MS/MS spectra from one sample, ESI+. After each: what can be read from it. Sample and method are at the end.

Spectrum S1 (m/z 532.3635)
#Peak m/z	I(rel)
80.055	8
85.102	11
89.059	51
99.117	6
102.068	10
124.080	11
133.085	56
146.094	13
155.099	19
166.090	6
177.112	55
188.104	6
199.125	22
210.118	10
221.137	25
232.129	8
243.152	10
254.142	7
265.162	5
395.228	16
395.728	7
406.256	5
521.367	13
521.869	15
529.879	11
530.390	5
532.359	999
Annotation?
By mass alone: 133.085 C6H13O3+, 99.117 C7H15+, 89.059 C4H9O2+. Often a marker: 133.085 (polyethylene glycol unit), 89.059 (polyethylene glycol unit); isomers are possible. tR 485 s.

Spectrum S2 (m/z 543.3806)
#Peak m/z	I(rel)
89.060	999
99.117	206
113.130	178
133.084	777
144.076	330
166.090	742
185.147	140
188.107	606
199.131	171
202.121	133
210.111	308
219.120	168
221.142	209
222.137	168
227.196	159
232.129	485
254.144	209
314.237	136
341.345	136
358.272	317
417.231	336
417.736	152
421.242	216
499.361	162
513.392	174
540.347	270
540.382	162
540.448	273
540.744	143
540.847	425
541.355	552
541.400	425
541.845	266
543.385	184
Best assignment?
By mass alone: 144.076 C5H10N3O2+, 99.117 C7H15+, 89.060 C4H9O2+. Often a marker: 89.060 (polyethylene glycol unit); isomers are possible. tR 486 s.

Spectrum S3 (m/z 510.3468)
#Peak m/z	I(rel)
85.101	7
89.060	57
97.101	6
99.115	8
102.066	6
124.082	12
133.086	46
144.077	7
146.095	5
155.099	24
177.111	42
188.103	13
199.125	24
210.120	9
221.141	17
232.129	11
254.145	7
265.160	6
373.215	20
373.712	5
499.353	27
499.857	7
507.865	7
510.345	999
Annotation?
Ion formula probably C25H54NO5P2+. A better scan would help confirm this. tR 486 s.

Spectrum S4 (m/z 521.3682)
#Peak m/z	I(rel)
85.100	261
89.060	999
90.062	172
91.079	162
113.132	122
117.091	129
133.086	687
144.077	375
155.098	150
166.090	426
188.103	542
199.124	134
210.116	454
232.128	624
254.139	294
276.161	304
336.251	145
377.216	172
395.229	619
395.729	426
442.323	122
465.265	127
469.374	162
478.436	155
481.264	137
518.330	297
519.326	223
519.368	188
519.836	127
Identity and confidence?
By mass alone: 133.086 C6H13O3+, 117.091 C6H13O2+, 113.132 C8H17+, 89.060 C4H9O2+. Often a marker: 133.086 (polyethylene glycol unit), 89.060 (polyethylene glycol unit); isomers are possible. tR 487 s.

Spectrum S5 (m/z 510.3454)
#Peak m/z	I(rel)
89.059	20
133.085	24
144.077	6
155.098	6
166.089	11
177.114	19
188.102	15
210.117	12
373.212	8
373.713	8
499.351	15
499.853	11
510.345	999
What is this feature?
Ion formula probably C25H54NO5P2+. A better scan would help confirm this. tR 487 s.

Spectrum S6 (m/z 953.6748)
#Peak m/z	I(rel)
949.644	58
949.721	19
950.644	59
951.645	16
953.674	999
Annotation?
The ion is C48H98NaO16+. This ion alone may not settle the call. tR 489 s.

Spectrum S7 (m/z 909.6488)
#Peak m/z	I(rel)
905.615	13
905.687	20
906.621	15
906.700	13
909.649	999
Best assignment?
Ion formula probably C46H94NaO15+. This ion alone may not settle the call. tR 490 s.

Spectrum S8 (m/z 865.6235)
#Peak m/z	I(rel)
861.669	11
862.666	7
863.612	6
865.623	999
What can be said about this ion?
Ion formula probably C44H90NaO14+. This ion alone may not settle the call. tR 490 s.

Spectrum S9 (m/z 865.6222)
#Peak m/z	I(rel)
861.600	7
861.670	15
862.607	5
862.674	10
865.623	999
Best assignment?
Ion formula probably C44H90NaO14+. This ion alone may not settle the call. tR 490 s.

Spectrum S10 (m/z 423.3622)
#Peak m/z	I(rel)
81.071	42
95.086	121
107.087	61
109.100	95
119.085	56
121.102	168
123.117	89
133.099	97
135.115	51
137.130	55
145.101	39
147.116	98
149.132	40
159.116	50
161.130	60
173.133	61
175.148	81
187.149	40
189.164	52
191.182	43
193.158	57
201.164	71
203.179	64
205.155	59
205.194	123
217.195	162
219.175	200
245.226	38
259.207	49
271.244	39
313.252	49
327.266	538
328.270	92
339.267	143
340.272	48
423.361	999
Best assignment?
C30H47O+; most likely C30H46O as [M+H]+. No structure assigned. tR 492 s.
Peak assignments: m/z 423.361 C30H47O+ precursor; m/z 339.267 C24H35O+ loss of C6H12; m/z 327.266 C23H35O+ loss of C7H12; m/z 313.252 C22H33O+ loss of C8H14; m/z 245.226 C18H29+ loss of C12H18O; m/z 217.195 C16H25+; m/z 205.194 C15H25+; m/z 203.179 C15H23+; m/z 201.164 C15H21+; m/z 193.158 C13H21O+; m/z 189.164 C14H21+; m/z 175.148 C13H19+; m/z 173.133 C13H17+; m/z 159.116 C12H15+; m/z 149.132 C11H17+; m/z 147.116 C11H15+; m/z 145.101 C11H13+; m/z 135.115 C10H15+; m/z 123.117 C9H15+; m/z 121.102 C9H13+; m/z 119.085 C9H11+; m/z 109.100 C8H13+

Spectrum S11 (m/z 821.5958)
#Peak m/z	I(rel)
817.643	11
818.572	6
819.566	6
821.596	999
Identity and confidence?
Ion formula probably C42H86NaO13+. This ion alone may not settle the call. tR 492 s.

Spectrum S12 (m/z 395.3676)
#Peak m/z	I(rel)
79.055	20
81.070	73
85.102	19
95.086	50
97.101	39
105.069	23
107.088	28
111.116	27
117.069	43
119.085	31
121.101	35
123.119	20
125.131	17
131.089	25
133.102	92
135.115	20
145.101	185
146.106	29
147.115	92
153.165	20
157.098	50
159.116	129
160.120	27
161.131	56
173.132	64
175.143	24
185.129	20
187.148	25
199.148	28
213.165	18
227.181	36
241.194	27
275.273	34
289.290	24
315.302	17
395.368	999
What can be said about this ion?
Ion formula probably C29H47+. Likely class: Steroids and steroid derivatives. tR 493 s.
Peak assignments: m/z 395.368 C29H47+ precursor; m/z 275.273 C20H35+ loss of C9H12; m/z 241.194 C18H25+ loss of C11H22; m/z 199.148 C15H19+ loss of C14H28; m/z 187.148 C14H19+; m/z 173.132 C13H17+; m/z 161.131 C12H17+; m/z 159.116 C12H15+; m/z 145.101 C11H13+; m/z 133.102 C10H13+; m/z 121.101 C9H13+; m/z 119.085 C9H11+; m/z 117.069 C9H9+; m/z 111.116 C8H15+; m/z 105.069 C8H9+; m/z 97.101 C7H13+; m/z 95.086 C7H11+; m/z 81.070 C6H9+; m/z 79.055 C6H7+
Candidates, with the chance of each: Ikshusterol, CCC(CCC(C)C1CCC2C3C(O)C=C4CC(O)CCC4(C)C3CCC12C)C(C)C as [M+H-2H2O]+ 0.19; Stigmast-4-ene-3,6-diol, CCC(CCC(C)C1CCC2C3CC(O)C4=CC(O)CCC4(C)C3CCC12C)C(C)C as [M+H-2H2O]+ 0.04; CCC(CCC(C)C1CCC2C3C=CC4=CC=CCC4(C)C3CCC12C)C(C)C as [M+H]+ 0.04; other 0.73

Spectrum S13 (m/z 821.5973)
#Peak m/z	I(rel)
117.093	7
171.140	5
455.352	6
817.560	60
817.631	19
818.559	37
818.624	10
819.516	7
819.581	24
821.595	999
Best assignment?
Ion formula probably C42H86NaO13+. This ion alone may not settle the call. tR 493 s.

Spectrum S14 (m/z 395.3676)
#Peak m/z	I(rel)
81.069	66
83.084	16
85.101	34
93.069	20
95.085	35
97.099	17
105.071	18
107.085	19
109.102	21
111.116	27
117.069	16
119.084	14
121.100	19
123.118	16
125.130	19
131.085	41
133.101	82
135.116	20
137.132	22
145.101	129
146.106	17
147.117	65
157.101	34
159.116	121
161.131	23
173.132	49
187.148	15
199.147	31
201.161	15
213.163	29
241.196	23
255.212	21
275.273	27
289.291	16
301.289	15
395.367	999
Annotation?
Ion formula probably C29H47+. Likely class: Steroids and steroid derivatives. tR 494 s.
Peak assignments: m/z 395.367 C29H47+ precursor; m/z 275.273 C20H35+ loss of C9H12; m/z 213.163 C16H21+ loss of C13H26; m/z 199.147 C15H19+ loss of C14H28; m/z 187.148 C14H19+; m/z 173.132 C13H17+; m/z 161.131 C12H17+; m/z 159.116 C12H15+; m/z 157.101 C12H13+; m/z 147.117 C11H15+; m/z 145.101 C11H13+; m/z 137.132 C10H17+; m/z 135.116 C10H15+; m/z 133.101 C10H13+; m/z 131.085 C10H11+; m/z 119.084 C9H11+; m/z 117.069 C9H9+; m/z 111.116 C8H15+; m/z 107.085 C8H11+; m/z 95.085 C7H11+; m/z 93.069 C7H9+; m/z 85.101 C6H13+; m/z 83.084 C6H11+; m/z 81.069 C6H9+
Candidates, with the chance of each: Ikshusterol, CCC(CCC(C)C1CCC2C3C(O)C=C4CC(O)CCC4(C)C3CCC12C)C(C)C as [M+H-2H2O]+ 0.19; Stigmast-4-ene-3,6-diol, CCC(CCC(C)C1CCC2C3CC(O)C4=CC(O)CCC4(C)C3CCC12C)C(C)C as [M+H-2H2O]+ 0.04; CCC(CCC(C)C1CCC2C3C=CC4=CC=CCC4(C)C3CCC12C)C(C)C as [M+H]+ 0.04; other 0.73

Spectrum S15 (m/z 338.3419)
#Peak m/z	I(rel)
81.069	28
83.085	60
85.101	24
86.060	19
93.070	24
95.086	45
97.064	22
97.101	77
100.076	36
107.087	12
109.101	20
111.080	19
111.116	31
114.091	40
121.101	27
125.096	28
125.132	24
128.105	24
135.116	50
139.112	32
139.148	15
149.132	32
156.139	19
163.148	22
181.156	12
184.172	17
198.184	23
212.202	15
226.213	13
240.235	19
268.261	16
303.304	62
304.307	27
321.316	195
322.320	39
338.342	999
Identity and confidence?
The ion is C22H44NO+. Likely class: Fatty Acyls. tR 494 s.
Peak assignments: m/z 338.342 C22H44NO+ precursor; m/z 303.304 C22H39+ loss of H2O + NH3; m/z 198.184 C12H24NO+ loss of C10H20; m/z 163.148 C12H19+ loss of C10H25NO; m/z 149.132 C11H17+ loss of C11H27NO; m/z 139.148 C10H19+ loss of C12H25NO; m/z 139.112 C9H15O+ loss of C13H29N; m/z 135.116 C10H15+; m/z 125.132 C9H17+; m/z 125.096 C8H13O+; m/z 121.101 C9H13+; m/z 114.091 C6H12NO+; m/z 111.116 C8H15+; m/z 111.080 C7H11O+; m/z 109.101 C8H13+; m/z 100.076 C5H10NO+; m/z 97.101 C7H13+; m/z 97.064 C6H9O+; m/z 95.086 C7H11+; m/z 93.070 C7H9+; m/z 86.060 C4H8NO+; m/z 85.101 C6H13+; m/z 83.085 C6H11+; m/z 81.069 C6H9+

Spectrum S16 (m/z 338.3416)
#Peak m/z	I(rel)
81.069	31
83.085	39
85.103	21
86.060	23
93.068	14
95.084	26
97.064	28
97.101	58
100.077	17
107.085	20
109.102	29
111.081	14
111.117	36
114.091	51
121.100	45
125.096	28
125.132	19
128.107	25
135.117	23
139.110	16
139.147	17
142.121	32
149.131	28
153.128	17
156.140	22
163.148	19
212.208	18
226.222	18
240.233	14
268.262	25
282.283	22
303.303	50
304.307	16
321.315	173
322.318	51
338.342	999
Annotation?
Probably FA 22:1 amide, C22H43NO, as [M+H]+. tR 495 s.
Peak assignments: m/z 338.342 C22H44NO+ precursor; m/z 321.315 C22H41O+ loss of NH3; m/z 303.303 C22H39+ loss of H2O + NH3; m/z 268.262 C17H34NO+ loss of C5H10; m/z 163.148 C12H19+ loss of C10H25NO; m/z 142.121 C8H16NO+ loss of C14H28; m/z 139.147 C10H19+ loss of C12H25NO; m/z 135.117 C10H15+; m/z 128.107 C7H14NO+; m/z 125.132 C9H17+; m/z 125.096 C8H13O+; m/z 121.100 C9H13+; m/z 114.091 C6H12NO+; m/z 111.117 C8H15+; m/z 111.081 C7H11O+; m/z 107.085 C8H11+; m/z 97.101 C7H13+; m/z 97.064 C6H9O+; m/z 86.060 C4H8NO+; m/z 83.085 C6H11+
